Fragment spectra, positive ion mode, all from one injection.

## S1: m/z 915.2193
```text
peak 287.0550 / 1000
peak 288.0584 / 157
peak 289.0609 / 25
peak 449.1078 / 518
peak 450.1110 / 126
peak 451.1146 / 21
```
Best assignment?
Best ion formula, uncertain: C42H43O23+. Another ion of the same compound would help confirm this. tR 184 s.
Fragment ions: 449.1078 = C21H21O11+; 287.0550 = C15H11O6+

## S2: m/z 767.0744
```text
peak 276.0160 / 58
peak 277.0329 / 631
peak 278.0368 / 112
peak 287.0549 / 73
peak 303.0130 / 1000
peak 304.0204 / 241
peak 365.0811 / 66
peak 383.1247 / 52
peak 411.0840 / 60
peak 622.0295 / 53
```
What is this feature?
Best ion formula, uncertain: C34H23O21+. Class: Tannins. tR 71 s.
Possible structures for C34H24O22 [M+H-H2O]+ (probability): Pedunculagin, O=C1OCC2OC(O)C3OC(=O)c4cc(O)c(O)c(O)c4-c4c(cc(O)c(O)c4O)C(=O)OC3C2OC(=O)c2cc(O)c(O)c(O)c2-c2c1cc(O)c(O)c2O: 25%; something else: 75%
Fragment ions: 411.0840 = C25H15O6+; 365.0811 = C24H13O4+; 304.0204 = C14H8O8+•; 287.0549 = C15H11O6+; 277.0329 = C13H9O7+

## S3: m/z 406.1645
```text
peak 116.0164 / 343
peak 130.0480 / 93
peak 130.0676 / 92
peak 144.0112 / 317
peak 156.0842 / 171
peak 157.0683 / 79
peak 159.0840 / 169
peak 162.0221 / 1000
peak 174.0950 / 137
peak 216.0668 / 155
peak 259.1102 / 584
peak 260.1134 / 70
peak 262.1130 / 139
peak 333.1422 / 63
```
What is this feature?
C16H28N3O7S+; most likely C16H27N3O7S as [M+H]+. No structure assigned. Class: Carboxylic acids and derivatives. tR 173 s.
Possible structures for C16H27N3O7S [M+H]+ (probability): CCCC(CC=O)SCC(NC(=O)CCC(N)C(=O)O)C(=O)NCC(=O)O: 37%; something else: 63%
Fragment ions: 262.1130 = C14H18N2OS+•; 259.1102 = C11H19N2O3S+; 216.0668 = C15H8N2+•; 174.0950 = C8H16NOS+; 162.0221 = C5H8NO3S+; 159.0840 = C8H15OS+; 157.0683 = C8H13OS+; 156.0842 = C8H14NS+; 144.0112 = C5H6NO2S+; 130.0676 = C6H12NS+; 116.0164 = C4H6NOS+

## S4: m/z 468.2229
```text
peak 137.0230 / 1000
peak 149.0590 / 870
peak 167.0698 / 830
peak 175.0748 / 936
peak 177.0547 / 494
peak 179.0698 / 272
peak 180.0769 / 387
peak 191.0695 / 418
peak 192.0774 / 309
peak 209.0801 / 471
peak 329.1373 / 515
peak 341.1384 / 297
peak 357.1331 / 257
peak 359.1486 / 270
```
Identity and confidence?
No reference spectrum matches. No formula scored well. tR 179 s.

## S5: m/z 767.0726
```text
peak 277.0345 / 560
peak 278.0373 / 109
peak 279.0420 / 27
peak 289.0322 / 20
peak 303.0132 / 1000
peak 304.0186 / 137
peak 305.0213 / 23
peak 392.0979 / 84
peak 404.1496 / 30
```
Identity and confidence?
Best ion formula, uncertain: C34H23O21+. Class: Tannins. tR 40 s.
Possible structures for C34H24O22 [M+H-H2O]+ (probability): Pedunculagin, O=C1OCC2OC(O)C3OC(=O)c4cc(O)c(O)c(O)c4-c4c(cc(O)c(O)c4O)C(=O)OC3C2OC(=O)c2cc(O)c(O)c(O)c2-c2c1cc(O)c(O)c2O: 25%; something else: 75%
Fragment ions: 277.0345 = C13H9O7+

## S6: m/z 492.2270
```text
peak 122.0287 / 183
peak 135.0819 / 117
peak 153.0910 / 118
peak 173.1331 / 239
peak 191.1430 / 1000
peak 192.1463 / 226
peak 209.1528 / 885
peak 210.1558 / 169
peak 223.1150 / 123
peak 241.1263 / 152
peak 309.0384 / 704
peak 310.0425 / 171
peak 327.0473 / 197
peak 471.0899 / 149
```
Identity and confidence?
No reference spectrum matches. No formula scored well. By mass alone: 153.0910 C9H13O2+. tR 179 s.

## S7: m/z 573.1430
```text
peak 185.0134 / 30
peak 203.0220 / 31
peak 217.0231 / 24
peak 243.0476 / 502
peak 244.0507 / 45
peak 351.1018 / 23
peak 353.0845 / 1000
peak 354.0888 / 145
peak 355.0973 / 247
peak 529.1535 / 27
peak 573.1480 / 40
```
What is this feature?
C22H30NaO16+; most likely C22H30O16 as [M+Na]+. No structure assigned. tR 45 s.
Fragment ions: 573.1480 = C22H30NaO16+ (precursor); 243.0476 = C8H12NaO7+

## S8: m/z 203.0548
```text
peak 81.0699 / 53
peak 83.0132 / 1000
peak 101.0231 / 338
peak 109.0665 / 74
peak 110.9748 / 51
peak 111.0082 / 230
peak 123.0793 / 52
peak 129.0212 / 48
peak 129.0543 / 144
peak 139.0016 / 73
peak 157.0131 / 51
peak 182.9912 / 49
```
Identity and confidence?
C8H11O6+; most likely C8H10O6 as [M+H]+. No structure assigned. tR 47 s.
Possible structures for C8H10O6 [M+H]+ (probability): Ethyl aconitate, CCOC(=O)C=C(CC(=O)O)C(=O)O: 19%; 3-ethoxycarbonylpent-2-enedioic acid, CCOC(=O)C(=CC(=O)O)CC(=O)O: 11%; 2-ethoxycarbonyl-5-oxooxolane-3-carboxylic acid, CCOC(=O)C1OC(=O)CC1C(=O)O: 4%; something else: 66%
Fragment ions: 157.0131 = C6H5O5+ (loss of C2H6O); 129.0543 = C6H9O3+ (loss of C2H2O3); 111.0082 = C5H3O3+ (loss of C3H8O3); 101.0231 = C4H5O3+; 83.0132 = C4H3O2+; 81.0699 = C6H9+

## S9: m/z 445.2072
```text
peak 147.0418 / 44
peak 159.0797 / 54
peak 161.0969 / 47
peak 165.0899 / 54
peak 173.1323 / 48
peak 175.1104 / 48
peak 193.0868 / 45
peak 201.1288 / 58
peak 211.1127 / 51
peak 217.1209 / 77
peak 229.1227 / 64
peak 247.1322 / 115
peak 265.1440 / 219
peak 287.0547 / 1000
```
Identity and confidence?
Best ion formula, uncertain: C21H33O10+. This spectrum alone may not be enough to confirm it. Some main peaks are unassigned, so the spectrum may be mixed. tR 132 s.

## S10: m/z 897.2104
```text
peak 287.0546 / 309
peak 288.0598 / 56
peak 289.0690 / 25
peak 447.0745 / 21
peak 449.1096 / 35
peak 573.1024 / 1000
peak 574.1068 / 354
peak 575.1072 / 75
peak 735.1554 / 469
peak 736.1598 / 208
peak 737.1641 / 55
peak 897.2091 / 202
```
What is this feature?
Best ion formula, uncertain: C42H41O22+. A better scan would help confirm this. tR 174 s.
Possible structures for C21H20O11 [2M+H]+ (probability): Luteolin-7-glucoside, O=c1cc(-c2ccc(O)c(O)c2)oc2cc(OC3OC(CO)C(O)C(O)C3O)cc(O)c12: 28%; Luteolin-4'-O-glucoside, O=c1cc(-c2ccc(OC3OC(CO)C(O)C(O)C3O)c(O)c2)oc2cc(O)cc(O)c12: 5%; kaempferol-7-O-hexoside, O=c1c(O)c(-c2ccc(O)cc2)oc2cc(OC3OC(CO)C(O)C(O)C3O)cc(O)c12: 3%; Plantaginin, O=c1cc(-c2ccc(O)cc2)oc2cc(OC3OC(CO)C(O)C(O)C3O)c(O)c(O)c12: 3%; something else: 61%
Fragment ions: 897.2091 = C42H41O22+ (precursor); 735.1554 = C36H31O17+; 573.1024 = C30H21O12+; 287.0546 = C15H11O6+

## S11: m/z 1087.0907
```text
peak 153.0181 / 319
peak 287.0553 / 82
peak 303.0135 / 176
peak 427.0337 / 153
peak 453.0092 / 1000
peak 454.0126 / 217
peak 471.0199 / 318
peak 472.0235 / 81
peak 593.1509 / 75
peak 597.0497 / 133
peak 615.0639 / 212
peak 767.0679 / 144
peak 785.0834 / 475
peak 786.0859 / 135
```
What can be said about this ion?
C48H31O30+; most likely C48H30O30 as [M+H]+. No structure assigned. Class: Tannins. tR 213 s.
Fragment ions: 471.0199 = C21H11O13+; 287.0553 = C15H11O6+; 153.0181 = C7H5O4+

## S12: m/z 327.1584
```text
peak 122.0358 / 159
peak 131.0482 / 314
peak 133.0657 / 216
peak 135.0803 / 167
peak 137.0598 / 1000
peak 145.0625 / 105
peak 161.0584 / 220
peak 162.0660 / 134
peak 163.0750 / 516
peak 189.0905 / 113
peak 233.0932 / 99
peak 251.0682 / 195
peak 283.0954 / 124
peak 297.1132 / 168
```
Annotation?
The ion is C20H23O4+. tR 234 s.
Possible structures for C20H26O6 [M+H-2H2O]+ (probability): Secoisolariciresinol, COc1cc(CC(CO)C(CO)Cc2ccc(O)c(OC)c2)ccc1O: 26%; something else: 74%
Fragment ions: 283.0954 = C17H15O4+ (loss of C3H8); 189.0905 = C12H13O2+; 163.0750 = C10H11O2+; 161.0584 = C10H9O2+; 137.0598 = C8H9O2+; 135.0803 = C9H11O+; 131.0482 = C9H7O+; 122.0358 = C7H6O2+•

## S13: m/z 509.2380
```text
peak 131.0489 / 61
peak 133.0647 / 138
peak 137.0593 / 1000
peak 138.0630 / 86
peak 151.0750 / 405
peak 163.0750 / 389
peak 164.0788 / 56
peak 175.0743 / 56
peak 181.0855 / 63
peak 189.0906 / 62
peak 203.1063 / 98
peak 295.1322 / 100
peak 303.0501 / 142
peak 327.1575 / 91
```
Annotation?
[M+H]+ of C26H36O10; a weak lead is COc1cc(CC(CO)C(COC2OC(C)C(O)C(O)C2O)Cc2ccc(O)c(OC)c2)ccc1O or something close to it. tR 250 s.
Possible structures for C26H36O10 [M+H]+ (probability): COc1cc(CC(CO)C(COC2OC(C)C(O)C(O)C2O)Cc2ccc(O)c(OC)c2)ccc1O: 29%; COc1cc(CC(CO)C(COC2OC(CO)C(O)CC2O)Cc2ccc(O)c(OC)c2)ccc1O: 3%; something else: 68%
Fragment ions: 327.1575 = C20H23O4+; 203.1063 = C13H15O2+; 189.0906 = C12H13O2+; 181.0855 = C10H13O3+; 175.0743 = C11H11O2+; 163.0750 = C10H11O2+; 151.0750 = C9H11O2+; 137.0593 = C8H9O2+; 133.0647 = C9H9O+; 131.0489 = C9H7O+

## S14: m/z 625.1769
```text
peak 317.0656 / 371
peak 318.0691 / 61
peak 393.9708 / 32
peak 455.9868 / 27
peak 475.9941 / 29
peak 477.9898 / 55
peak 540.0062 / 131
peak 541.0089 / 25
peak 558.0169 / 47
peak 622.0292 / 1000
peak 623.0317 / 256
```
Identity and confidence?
The ion is C28H33O16+. Some main peaks are unassigned, so the spectrum may be mixed. tR 239 s.

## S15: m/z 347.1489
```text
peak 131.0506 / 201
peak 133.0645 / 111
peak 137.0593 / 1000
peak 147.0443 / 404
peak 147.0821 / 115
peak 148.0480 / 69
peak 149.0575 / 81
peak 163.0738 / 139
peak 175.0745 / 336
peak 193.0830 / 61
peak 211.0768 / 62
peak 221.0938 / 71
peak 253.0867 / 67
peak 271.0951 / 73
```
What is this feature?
C19H23O6+; most likely C19H22O6 as [M+H]+. No structure assigned. A better scan would help confirm this. tR 222 s.
Fragment ions: 271.0951 = C16H15O4+ (loss of C3H8O2); 175.0745 = C11H11O2+; 147.0443 = C9H7O2+; 137.0593 = C8H9O2+; 133.0645 = C9H9O+

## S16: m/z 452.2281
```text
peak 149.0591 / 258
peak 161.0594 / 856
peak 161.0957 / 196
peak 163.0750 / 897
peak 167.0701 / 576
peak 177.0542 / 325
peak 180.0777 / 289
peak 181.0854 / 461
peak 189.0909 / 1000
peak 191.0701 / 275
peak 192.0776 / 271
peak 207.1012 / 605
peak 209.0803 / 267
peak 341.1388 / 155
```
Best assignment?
C23H34NO8+; most likely C23H30O8 as [M+NH4]+. No structure assigned. tR 219 s.
Fragment ions: 341.1388 = C20H21O5+; 209.0803 = C11H13O4+; 207.1012 = C12H15O3+; 192.0776 = C11H12O3+•; 191.0701 = C11H11O3+; 189.0909 = C12H13O2+; 181.0854 = C10H13O3+; 180.0777 = C10H12O3+•; 177.0542 = C10H9O3+; 167.0701 = C9H11O3+; 163.0750 = C10H11O2+; 161.0957 = C11H13O+; 161.0594 = C10H9O2+; 149.0591 = C9H9O2+

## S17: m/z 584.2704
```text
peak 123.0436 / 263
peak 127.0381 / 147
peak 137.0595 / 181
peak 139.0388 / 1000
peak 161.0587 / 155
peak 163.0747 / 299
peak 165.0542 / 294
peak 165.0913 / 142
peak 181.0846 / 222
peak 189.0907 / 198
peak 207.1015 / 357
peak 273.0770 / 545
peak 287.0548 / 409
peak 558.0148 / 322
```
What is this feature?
Best ion formula, uncertain: C28H42NO12+. tR 200 s.
Fragment ions: 287.0548 = C15H11O6+; 273.0770 = C18H11NO2+•; 207.1015 = C12H15O3+; 189.0907 = C12H13O2+; 181.0846 = C10H13O3+; 165.0913 = C10H13O2+; 165.0542 = C9H9O3+; 163.0747 = C10H11O2+; 161.0587 = C10H9O2+; 139.0388 = C7H7O3+; 137.0595 = C8H9O2+; 127.0381 = C6H7O3+

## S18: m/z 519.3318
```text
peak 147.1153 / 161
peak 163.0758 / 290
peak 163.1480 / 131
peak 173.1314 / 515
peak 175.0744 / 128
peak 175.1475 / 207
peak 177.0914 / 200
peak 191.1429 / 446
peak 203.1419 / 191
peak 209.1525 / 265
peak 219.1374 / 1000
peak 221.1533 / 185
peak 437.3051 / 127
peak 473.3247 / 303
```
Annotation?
[M+H]+ of C30H46O7; a weak lead is CC1(C)CCC2(C(=O)O)CCC3(C)C(=CCC4C5(C)CC(O)C(O)C(C)(C(=O)O)C5CCC43C)C2C1O or something close to it. tR 252 s.
Fragment ions: 473.3247 = C29H45O5+ (loss of CH2O2); 437.3051 = C29H41O3+ (loss of CH6O4); 221.1533 = C14H21O2+; 219.1374 = C14H19O2+; 209.1525 = C13H21O2+; 203.1419 = C14H19O+; 191.1429 = C13H19O+; 177.0914 = C11H13O2+; 175.1475 = C13H19+; 175.0744 = C11H11O2+; 173.1314 = C13H17+; 163.1480 = C12H19+; 163.0758 = C10H11O2+

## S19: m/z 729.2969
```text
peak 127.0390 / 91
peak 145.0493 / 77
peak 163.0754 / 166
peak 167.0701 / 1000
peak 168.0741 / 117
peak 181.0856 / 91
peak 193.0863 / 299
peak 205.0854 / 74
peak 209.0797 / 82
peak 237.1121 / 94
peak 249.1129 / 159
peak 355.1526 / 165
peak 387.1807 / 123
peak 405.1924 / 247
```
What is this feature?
Best ion formula, uncertain: C34H49O17+. Class: Lignan glycosides. tR 236 s.
Fragment ions: 387.1807 = C22H27O6+; 355.1526 = C21H23O5+; 237.1121 = C13H17O4+; 209.0797 = C11H13O4+; 205.0854 = C12H13O3+; 193.0863 = C11H13O3+; 181.0856 = C10H13O3+; 167.0701 = C9H11O3+; 163.0754 = C10H11O2+; 145.0493 = C6H9O4+; 127.0390 = C6H7O3+

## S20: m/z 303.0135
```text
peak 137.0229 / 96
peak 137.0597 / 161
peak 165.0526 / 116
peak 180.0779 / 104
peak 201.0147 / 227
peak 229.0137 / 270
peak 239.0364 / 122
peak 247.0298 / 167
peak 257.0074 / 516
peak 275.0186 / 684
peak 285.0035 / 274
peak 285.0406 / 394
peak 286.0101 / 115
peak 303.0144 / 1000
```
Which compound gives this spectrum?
[M+H]+ of C14H6O8; best candidate, uncertain: Ellagic acid, O=c1oc2c(O)c(O)cc3c(=O)oc4c(O)c(O)cc1c4c23. tR 220 s.

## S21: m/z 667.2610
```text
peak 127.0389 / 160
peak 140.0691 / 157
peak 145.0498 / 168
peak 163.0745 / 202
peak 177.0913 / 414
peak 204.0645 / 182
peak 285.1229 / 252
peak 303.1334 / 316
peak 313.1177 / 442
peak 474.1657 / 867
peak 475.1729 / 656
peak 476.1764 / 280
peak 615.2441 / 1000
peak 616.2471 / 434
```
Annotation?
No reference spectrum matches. No formula scored well. By mass alone: 127.0389 C6H7O3+. tR 246 s.

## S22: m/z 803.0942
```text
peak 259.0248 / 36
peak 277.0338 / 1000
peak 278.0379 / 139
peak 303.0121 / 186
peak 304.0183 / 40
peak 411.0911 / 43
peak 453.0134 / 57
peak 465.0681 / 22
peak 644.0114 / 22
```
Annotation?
Best ion formula, uncertain: C34H27O23+. tR 82 s.
Fragment ions: 453.0134 = C14H13O17+; 411.0911 = C18H19O11+; 277.0338 = C13H9O7+

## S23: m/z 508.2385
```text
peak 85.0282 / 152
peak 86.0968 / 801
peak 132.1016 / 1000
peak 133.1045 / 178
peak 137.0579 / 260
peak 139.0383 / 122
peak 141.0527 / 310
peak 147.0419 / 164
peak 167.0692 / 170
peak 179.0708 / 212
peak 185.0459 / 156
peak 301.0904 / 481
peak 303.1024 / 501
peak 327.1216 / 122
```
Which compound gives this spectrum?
Best ion formula, uncertain: C22H38NO12+. This spectrum alone may not be enough to confirm it. tR 24 s.
Fragment ions: 301.0904 = C13H17O8+; 185.0459 = C11H7NO2+•; 179.0708 = C10H11O3+; 167.0692 = C9H11O3+; 139.0383 = C7H7O3+; 85.0282 = C4H5O2+

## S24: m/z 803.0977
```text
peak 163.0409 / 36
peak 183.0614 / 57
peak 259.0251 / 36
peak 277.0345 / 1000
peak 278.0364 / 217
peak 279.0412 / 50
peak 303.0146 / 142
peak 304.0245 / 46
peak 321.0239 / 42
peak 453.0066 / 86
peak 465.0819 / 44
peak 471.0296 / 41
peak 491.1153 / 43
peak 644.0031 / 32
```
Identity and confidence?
Best ion formula, uncertain: C34H27O23+. tR 68 s.
Fragment ions: 465.0819 = C24H17O10+; 321.0239 = C14H9O9+; 277.0345 = C13H9O7+

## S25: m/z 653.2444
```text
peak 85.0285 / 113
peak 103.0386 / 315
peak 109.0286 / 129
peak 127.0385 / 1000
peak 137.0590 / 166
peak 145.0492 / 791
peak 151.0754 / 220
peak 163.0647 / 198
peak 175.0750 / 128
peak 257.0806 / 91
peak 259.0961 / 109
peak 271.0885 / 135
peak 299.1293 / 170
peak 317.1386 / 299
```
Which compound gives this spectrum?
C31H41O15+; most likely C31H40O15 as [M+H]+. No structure assigned. tR 221 s.
Possible structures for C31H40O15 [M+H]+ (probability): COc1cc(C2Oc3c(O)cc(CCCO)cc3C2COC2OC(COC(=O)CC(C)(O)CC(=O)O)C(O)C(O)C2O)ccc1O (in silico): 15%; something else: 85%
Fragment ions: 317.1386 = C18H21O5+; 259.0961 = C15H15O4+; 257.0806 = C15H13O4+; 175.0750 = C11H11O2+; 151.0754 = C9H11O2+; 145.0492 = C6H9O4+; 137.0590 = C8H9O2+; 127.0385 = C6H7O3+; 109.0286 = C6H5O2+; 103.0386 = C4H7O3+; 85.0285 = C4H5O2+

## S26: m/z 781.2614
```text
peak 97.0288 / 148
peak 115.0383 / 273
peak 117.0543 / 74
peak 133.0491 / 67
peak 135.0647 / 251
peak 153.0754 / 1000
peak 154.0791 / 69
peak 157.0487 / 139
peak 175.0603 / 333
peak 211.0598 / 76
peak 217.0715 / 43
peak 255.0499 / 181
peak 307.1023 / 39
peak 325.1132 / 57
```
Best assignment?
Best ion formula, uncertain: C29H49O24+. tR 23 s.
Fragment ions: 325.1132 = C12H21O10+; 255.0499 = C11H11O7+; 211.0598 = C10H11O5+; 175.0603 = C7H11O5+; 157.0487 = C7H9O4+; 153.0754 = C5H13O5+; 135.0647 = C5H11O4+; 133.0491 = C5H9O4+; 117.0543 = C5H9O3+; 115.0383 = C5H7O3+; 97.0288 = C5H5O2+

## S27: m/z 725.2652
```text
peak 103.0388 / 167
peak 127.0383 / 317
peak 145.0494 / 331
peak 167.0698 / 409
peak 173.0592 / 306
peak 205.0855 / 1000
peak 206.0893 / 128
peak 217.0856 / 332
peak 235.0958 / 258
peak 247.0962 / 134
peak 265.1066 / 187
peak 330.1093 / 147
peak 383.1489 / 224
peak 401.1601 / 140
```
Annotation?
C34H45O17+; most likely C34H44O17 as [M+H]+. No structure assigned. Class: Lignan glycosides. tR 253 s.
Possible structures (probability): COc1cc(C2OCC3C(c4cc(OC)c(OC5OC(COC(=O)CC(C)(O)CC(=O)O)C(O)C(O)C5O)c(OC)c4)OCC23)cc(OC)c1O as [M+H]+: 30%; Eleutheroside E, COc1cc(C2OCC3C(c4cc(OC)c(OC5OC(CO)C(O)C(O)C5O)c(OC)c4)OCC23)cc(OC)c1OC1OC(CO)C(O)C(O)C1O as [M+H-H2O]+: 13%; something else: 57%
Fragment ions: 401.1601 = C22H25O7+; 383.1489 = C22H23O6+; 330.1093 = C18H18O6+•; 265.1066 = C14H17O5+; 247.0962 = C14H15O4+; 235.0958 = C13H15O4+; 217.0856 = C13H13O3+; 205.0855 = C12H13O3+; 173.0592 = C11H9O2+; 167.0698 = C9H11O3+; 145.0494 = C6H9O4+; 127.0383 = C6H7O3+; 103.0388 = C4H7O3+

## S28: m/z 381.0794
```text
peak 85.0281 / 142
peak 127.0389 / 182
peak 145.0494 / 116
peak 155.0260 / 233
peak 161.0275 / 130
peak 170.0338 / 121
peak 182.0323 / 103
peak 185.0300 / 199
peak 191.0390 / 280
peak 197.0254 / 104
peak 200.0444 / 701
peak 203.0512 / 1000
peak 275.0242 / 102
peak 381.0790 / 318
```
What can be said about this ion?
The ion is C15H18NaO10+. A better scan would help confirm this. tR 14 s.
Fragment ions: 381.0790 = C15H18NaO10+ (precursor); 203.0512 = C6H12NaO6+; 200.0444 = C10H9NaO3+•; 170.0338 = C9H7NaO2+•; 145.0494 = C6H9O4+; 127.0389 = C6H7O3+; 85.0281 = C4H5O2+

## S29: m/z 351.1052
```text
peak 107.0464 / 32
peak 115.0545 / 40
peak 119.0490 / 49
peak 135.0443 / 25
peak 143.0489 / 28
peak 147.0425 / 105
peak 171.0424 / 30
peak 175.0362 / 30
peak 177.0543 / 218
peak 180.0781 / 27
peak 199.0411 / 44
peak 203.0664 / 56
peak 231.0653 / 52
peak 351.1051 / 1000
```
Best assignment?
Best ion formula, uncertain: C15H20NaO8+. tR 94 s.
Fragment ions: 351.1051 = C15H20NaO8+ (precursor); 231.0653 = C13H11O4+; 180.0781 = C10H12O3+•; 177.0543 = C10H9O3+; 175.0362 = C8H8NaO3+; 143.0489 = C10H7O+; 135.0443 = C8H7O2+; 119.0490 = C8H7O+; 115.0545 = C9H7+; 107.0464 = C5H8NaO+

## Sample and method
Study organism: Homo sapiens
MS platform: maXis
Study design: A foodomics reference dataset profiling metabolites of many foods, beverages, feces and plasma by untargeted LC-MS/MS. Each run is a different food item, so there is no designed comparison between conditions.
Extract: ethanol
Method: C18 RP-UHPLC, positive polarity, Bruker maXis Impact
Material: blackberries
Study: CIAO C18-LC-MS/MS Positive Polarity
